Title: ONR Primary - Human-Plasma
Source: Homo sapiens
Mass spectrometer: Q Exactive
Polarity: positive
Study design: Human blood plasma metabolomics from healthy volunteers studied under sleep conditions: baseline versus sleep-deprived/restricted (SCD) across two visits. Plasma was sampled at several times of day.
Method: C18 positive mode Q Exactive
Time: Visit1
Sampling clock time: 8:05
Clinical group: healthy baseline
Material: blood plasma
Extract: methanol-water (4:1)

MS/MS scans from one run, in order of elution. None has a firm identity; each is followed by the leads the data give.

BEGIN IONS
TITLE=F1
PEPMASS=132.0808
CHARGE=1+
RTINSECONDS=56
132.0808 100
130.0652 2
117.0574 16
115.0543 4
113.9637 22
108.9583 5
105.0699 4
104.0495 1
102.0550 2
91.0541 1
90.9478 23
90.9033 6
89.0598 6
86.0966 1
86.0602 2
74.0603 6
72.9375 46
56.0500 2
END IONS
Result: Ion formula C9H10N+; adduct and structure open.

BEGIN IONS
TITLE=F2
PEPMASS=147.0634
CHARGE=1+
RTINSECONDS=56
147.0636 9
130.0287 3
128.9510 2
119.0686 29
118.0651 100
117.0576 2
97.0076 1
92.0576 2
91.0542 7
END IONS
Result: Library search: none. Formula: undetermined.

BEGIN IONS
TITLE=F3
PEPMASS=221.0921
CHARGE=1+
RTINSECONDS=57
221.0930 10 precursor
178.1226 7
175.0866 100 C10H11N2O+ loss of CH2O2
158.0603 30 C10H8NO+ loss of CH5NO2
157.0760 9 C10H9N2+ loss of CH2O2 + H2O
132.0446 6 C8H6NO+ loss of C3H7NO2
130.0651 11 C9H8N+ loss of C2H5NO3
94.0647 5 C6H8N+
89.0597 7
58.0656 5 C3H8N+
53.0232 4
END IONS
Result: [M+H]+ of C11H12N2O3; best candidate, uncertain: Oxindolylalanine, NC(CC1C(=O)Nc2ccccc21)C(=O)O. (p = 0.63).
Chance of each structure for C11H12N2O3 [M+H]+: 0.63 Oxindolylalanine, NC(CC1C(=O)Nc2ccccc21)C(=O)O | 0.04 O=C(O)C1CC2c3ccccc3NOC2N1 | 0.04 2-(3-amino-2-oxo-3,4-dihydro-1H-quinolin-4-yl)acetic acid, NC1C(=O)Nc2ccccc2C1CC(=O)O | 0.03 O=C(O)C1CC2(O)c3ccccc3NC2N1 | 0.26 something else

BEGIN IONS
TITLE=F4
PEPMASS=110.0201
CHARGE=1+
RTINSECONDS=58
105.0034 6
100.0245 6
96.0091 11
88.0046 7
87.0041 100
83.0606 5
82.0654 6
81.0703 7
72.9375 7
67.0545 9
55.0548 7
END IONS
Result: Probably not a sample metabolite as such: magnesium adduct ion, MgC2H4N3O+. A better scan would help confirm this. (p = 0.90)

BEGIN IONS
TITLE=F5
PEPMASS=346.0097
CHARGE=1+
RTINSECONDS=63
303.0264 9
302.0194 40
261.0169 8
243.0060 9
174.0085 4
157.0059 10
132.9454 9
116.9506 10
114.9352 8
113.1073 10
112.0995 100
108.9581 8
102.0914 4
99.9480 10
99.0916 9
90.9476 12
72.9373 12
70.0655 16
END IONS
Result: Probably not a sample metabolite as such: iron adduct ion, FeC10H14N2O8+. (p = 0.67)

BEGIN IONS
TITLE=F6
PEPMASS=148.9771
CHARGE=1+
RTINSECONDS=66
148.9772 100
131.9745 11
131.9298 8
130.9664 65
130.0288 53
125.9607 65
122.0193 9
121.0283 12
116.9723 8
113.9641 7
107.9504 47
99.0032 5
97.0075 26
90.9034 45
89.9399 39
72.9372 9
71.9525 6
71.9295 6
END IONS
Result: Likely inorganic or metal-containing ion. (p = 0.80)

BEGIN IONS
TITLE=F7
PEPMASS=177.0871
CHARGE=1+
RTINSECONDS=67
177.0876 5 precursor
172.9530 5
149.8501 3
143.0479 3
131.9740 3
119.0489 10
103.0586 3
102.0550 100 C4H8NO2+ from *CCNCC(=O)O
91.0545 3
85.8831 2
56.0500 42 C3H6N+
END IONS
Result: Likely Ethylenediaminediacetic acid, O=C(O)CNCCNCC(=O)O (C6H12N2O4, [M+H]+). (p = 0.71).
Chance of each structure for C6H12N2O4 [M+H]+: 0.71 Ethylenediaminediacetic acid, O=C(O)CNCCNCC(=O)O | 0.11 2-[2-aminoethyl(carboxymethyl)amino]acetic acid, NCCN(CC(=O)O)CC(=O)O | 0.18 something else

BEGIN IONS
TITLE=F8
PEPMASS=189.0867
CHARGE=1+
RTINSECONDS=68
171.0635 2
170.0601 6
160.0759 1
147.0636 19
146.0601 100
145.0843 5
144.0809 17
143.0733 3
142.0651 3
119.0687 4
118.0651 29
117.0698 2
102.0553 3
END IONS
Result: Tentative composition C7H13N2O4+. This spectrum alone may not be enough to confirm it. Some main peaks are unassigned, so the spectrum may be mixed.

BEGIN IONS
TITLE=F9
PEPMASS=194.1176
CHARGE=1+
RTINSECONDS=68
194.1176 100 precursor
188.9246 1
176.1070 1
174.0124 1
136.0469 2
135.0440 63 C8H7O2+ loss of C3H9N
107.0490 3 C7H7O+ loss of C4H9NO
89.0598 1
58.0656 20 C3H8N+
END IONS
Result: [M]+ of C11H16NO2; a weak lead is (4-carboxyphenyl)methyl-trimethylazanium, C[N+](C)(C)Cc1ccc(C(=O)O)cc1 or something close to it. (p = 0.52).
Chance of each structure for C11H16NO2 [M]+: 0.40 (4-carboxyphenyl)methyl-trimethylazanium, C[N+](C)(C)Cc1ccc(C(=O)O)cc1 | 0.06 (3-carboxyphenyl)methyl-trimethylazanium, C[N+](C)(C)Cc1cccc(C(=O)O)c1 | 0.54 something else

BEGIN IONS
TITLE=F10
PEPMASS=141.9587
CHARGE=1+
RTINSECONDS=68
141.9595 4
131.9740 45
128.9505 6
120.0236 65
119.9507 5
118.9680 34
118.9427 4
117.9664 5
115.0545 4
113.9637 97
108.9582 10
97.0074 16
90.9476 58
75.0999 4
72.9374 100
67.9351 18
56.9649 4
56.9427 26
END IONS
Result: Likely inorganic or metal-containing ion. (p = 0.80)

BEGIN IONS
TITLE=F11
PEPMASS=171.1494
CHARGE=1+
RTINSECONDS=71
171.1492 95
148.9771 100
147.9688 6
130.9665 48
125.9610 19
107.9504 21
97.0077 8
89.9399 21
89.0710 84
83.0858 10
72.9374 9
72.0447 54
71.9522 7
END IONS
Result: Tentative composition C9H19N2O+.

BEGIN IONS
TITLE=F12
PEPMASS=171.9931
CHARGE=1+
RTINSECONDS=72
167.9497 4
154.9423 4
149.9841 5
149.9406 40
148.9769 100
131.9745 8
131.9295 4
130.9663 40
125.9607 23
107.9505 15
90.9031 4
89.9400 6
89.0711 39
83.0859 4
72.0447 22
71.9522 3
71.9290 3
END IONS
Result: Likely inorganic or metal-containing ion. (p = 0.80)

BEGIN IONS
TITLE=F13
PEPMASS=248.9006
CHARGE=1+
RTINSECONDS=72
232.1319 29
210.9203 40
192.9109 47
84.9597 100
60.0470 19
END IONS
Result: Likely inorganic or metal-containing ion. (p = 0.65)

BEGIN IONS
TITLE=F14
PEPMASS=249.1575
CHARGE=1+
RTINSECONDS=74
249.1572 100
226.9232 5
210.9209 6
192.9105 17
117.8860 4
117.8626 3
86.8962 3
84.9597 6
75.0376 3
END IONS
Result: Ion formula C12H22N2NaO2+; adduct and structure open. Another ion of the same compound would help confirm this.

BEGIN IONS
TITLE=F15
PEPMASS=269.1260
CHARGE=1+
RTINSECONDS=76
269.1263 20 precursor
260.4348 4
210.0524 100 C11H9NNaO2+ loss of C3H9N
182.0577 58 C10H9NNaO+ loss of C4H9NO
178.4249 4
177.6845 3
169.6222 4
137.5932 4
65.5383 3
END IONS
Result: Likely Hypaphorine, C[N+](C)(C)C(Cc1c[nH]c2ccccc12)C(=O)O (C14H18N2O2, [M+Na]+). (p = 0.81).
Chance of each structure: 0.81 Hypaphorine, C[N+](C)(C)C(Cc1c[nH]c2ccccc12)C(=O)O as [M+Na]+ | 0.07 3-(1H-indol-3-yl)-2-(propylamino)propanoic acid, CCCNC(Cc1c[nH]c2ccccc12)C(=O)O as [M+Na]+ | 0.12 something else

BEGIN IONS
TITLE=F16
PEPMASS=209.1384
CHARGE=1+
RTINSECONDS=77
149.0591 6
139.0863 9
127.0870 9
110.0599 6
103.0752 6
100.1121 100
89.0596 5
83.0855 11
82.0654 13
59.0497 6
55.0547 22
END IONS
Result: Ion formula C9H21O5+; adduct and structure open.

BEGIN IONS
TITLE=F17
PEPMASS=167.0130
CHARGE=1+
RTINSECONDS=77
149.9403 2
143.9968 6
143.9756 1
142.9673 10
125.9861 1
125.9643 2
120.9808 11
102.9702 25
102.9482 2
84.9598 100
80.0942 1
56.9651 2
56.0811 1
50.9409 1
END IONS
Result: Likely inorganic or metal-containing ion. (p = 0.80)

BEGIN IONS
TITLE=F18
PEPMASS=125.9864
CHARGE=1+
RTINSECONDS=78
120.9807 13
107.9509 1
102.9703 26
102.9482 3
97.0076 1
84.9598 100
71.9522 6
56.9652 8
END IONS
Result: Probably not a sample metabolite as such: calcium adduct ion, CaC3H4NO2+. (p = 0.65)

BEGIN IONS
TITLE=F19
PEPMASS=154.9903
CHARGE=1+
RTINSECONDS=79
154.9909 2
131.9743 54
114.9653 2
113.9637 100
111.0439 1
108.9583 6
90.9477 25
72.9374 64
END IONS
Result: Likely inorganic or metal-containing ion. (p = 0.80)

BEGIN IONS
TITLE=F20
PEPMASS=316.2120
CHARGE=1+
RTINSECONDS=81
316.2115 100 precursor
217.1271 3
216.1231 98 C10H18NO4+
176.0916 26 C7H14NO4+
159.9332 2
159.0653 32 C7H11O4+
141.1205 3
121.0927 2
115.0392 4
104.9691 2
102.0917 4
99.0439 4
85.0649 9 C5H9O+
84.0809 10 C5H10N+
57.0704 3
END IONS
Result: [M+H]+ of C16H29NO5; best candidate, uncertain: COC(=O)CCC(=O)OCCN1C(C)(C)CC(O)CC1(C)C. (p = 0.65).
Chance of each structure for C16H29NO5 [M+H]+: 0.65 COC(=O)CCC(=O)OCCN1C(C)(C)CC(O)CC1(C)C | 0.06 C=C(CC(=O)OC)OOCCN1C(C)(C)CC(O)CC1(C)C | 0.03 COC(=O)CCC(=O)OCCN1C(C)(C)CCC(O)C1(C)C | 0.26 something else

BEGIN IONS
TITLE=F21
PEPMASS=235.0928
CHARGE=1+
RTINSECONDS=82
235.0935 21 precursor
217.0818 10 C8H13N2O5+ loss of H2O
211.9417 9
189.0869 29 C7H13N2O4+ loss of CH2O2
188.9248 6
160.0606 40 C6H10NO4+ from *CCN(CC(=O)O)CC(=O)O
132.0657 32 C5H10NO3+
102.0550 100 C4H8NO2+ from *CCNCC(=O)O
70.9617 4
64.9575 4
56.0500 18 C3H6N+
55.8978 3
END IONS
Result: Likely Ethylenediaminetriacetic acid, O=C(O)CNCCN(CC(=O)O)CC(=O)O (C8H14N2O6, [M+H]+). (p = 0.70).
Chance of each structure for C8H14N2O6 [M+H]+: 0.70 Ethylenediaminetriacetic acid, O=C(O)CNCCN(CC(=O)O)CC(=O)O | 0.30 something else

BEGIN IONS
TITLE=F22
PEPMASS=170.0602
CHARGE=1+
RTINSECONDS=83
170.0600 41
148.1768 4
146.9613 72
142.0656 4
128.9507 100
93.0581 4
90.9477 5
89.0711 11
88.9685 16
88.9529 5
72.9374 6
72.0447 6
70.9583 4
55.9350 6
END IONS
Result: Ion formula C11H8NO+; adduct and structure open. Some main peaks are unassigned, so the spectrum may be mixed.

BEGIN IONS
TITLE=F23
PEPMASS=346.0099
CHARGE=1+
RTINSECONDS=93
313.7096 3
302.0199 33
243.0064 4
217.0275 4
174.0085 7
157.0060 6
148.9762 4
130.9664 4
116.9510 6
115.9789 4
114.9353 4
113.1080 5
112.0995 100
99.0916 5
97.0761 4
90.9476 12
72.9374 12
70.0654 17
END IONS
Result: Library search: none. Formula: undetermined. Neutral losses: CO2 to 302.0199. By mass alone: 99.0916 C5H11N2+, 70.0654 C4H8N+. Possible markers: 70.0654 (proline immonium).

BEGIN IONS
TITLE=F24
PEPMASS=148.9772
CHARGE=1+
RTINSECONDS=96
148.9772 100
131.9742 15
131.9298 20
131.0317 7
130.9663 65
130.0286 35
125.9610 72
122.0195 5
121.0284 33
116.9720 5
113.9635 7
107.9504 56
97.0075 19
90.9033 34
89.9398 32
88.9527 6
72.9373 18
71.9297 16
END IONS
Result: Likely inorganic or metal-containing ion. (p = 0.80)

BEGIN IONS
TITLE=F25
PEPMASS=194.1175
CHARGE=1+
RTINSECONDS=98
194.1176 100 precursor
188.9243 1
136.0478 2
135.0441 55 C8H7O2+ loss of C3H9N
107.0493 4 C7H7O+ loss of C4H9NO
71.9522 1
58.0656 18 C3H8N+
END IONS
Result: [M]+ of C11H16NO2; a weak lead is (4-carboxyphenyl)methyl-trimethylazanium, C[N+](C)(C)Cc1ccc(C(=O)O)cc1 or something close to it. (p = 0.52).
Chance of each structure for C11H16NO2 [M]+: 0.40 (4-carboxyphenyl)methyl-trimethylazanium, C[N+](C)(C)Cc1ccc(C(=O)O)cc1 | 0.06 (3-carboxyphenyl)methyl-trimethylazanium, C[N+](C)(C)Cc1cccc(C(=O)O)c1 | 0.54 something else
